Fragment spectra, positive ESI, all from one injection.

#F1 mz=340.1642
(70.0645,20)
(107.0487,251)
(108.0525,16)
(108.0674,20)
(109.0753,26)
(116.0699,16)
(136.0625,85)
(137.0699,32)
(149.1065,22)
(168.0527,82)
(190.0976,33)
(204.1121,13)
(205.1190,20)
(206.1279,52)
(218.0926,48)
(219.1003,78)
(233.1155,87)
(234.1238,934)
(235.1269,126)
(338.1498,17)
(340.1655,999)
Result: Likely formula C19H21N3O3 ([M+H]+, ion C19H22N3O3+). (p = 0.81). RT = 6.0 min

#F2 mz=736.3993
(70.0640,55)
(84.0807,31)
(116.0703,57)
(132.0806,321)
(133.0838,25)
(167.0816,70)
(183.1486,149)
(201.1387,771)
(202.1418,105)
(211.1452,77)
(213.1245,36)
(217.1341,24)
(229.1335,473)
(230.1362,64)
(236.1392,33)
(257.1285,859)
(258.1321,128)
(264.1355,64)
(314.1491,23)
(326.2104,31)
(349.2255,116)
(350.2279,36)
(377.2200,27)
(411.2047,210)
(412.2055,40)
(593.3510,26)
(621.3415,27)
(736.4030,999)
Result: Best ion formula, uncertain: C38H54N7O8+. (p = 0.58). RT = 6.2 min

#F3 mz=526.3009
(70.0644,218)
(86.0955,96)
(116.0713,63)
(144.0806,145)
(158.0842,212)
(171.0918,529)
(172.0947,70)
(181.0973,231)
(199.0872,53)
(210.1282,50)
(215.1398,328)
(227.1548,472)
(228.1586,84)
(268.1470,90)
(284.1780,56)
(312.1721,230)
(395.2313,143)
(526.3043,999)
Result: Fragments with one fitting formula: 171.0918 C11H11N2+, 144.0806 C10H10N+, 70.0644 C4H8N+. No confident formula. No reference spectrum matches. RT = 6.4 min

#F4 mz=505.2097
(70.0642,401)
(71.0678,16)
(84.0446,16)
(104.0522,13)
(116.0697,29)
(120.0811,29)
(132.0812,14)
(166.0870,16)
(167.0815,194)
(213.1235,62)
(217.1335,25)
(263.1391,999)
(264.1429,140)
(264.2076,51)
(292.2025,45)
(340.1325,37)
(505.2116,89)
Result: Likely formula C24H32N4O6S ([M+H]+, ion C24H33N4O6S+). (p = 0.88). RT = 6.1 min.
Possible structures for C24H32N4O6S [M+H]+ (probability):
CSCCC(NC(=O)C1CCC(=O)N1)C(=O)N1CCCC1C(=O)NC(Cc1ccccc1)C(=O)O (in silico) 0.20
something else 0.80

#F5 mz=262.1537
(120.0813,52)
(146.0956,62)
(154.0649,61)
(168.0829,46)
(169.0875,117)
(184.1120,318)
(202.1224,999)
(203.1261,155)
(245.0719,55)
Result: Fragments with one fitting formula: 146.0956 C10H12N+. Tentative formulas, best first: C14H20N3O2+ 0.47. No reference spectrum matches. RT = 6.5 min

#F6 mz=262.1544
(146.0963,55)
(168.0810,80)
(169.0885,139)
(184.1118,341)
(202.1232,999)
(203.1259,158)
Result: Fragments with one fitting formula: 146.0963 C10H12N+. No confident formula. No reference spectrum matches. RT = 6.5 min

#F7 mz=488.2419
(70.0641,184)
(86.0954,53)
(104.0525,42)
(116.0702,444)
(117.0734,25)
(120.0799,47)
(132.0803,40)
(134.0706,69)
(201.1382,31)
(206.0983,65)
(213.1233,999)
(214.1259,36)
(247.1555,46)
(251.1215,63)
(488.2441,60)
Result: Fragments with one fitting formula: 134.0706 C7H8N3+, 116.0702 C5H10NO2+. No confident formula. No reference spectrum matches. RT = 6.0 min

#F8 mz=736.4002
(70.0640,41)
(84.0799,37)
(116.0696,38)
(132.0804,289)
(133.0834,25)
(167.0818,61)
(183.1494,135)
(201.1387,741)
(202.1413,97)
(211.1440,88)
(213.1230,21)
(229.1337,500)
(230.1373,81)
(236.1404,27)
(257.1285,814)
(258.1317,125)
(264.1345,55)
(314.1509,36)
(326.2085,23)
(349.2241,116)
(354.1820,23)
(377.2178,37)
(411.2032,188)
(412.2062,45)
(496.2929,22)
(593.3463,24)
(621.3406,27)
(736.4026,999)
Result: Best ion formula, uncertain: C38H54N7O8+. (p = 0.58). RT = 6.2 min

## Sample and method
Organism: Burkholderia thailandensis
MS platform: impact II
Extract: ethyl acetate (100%)
Material: bacterial culture extract
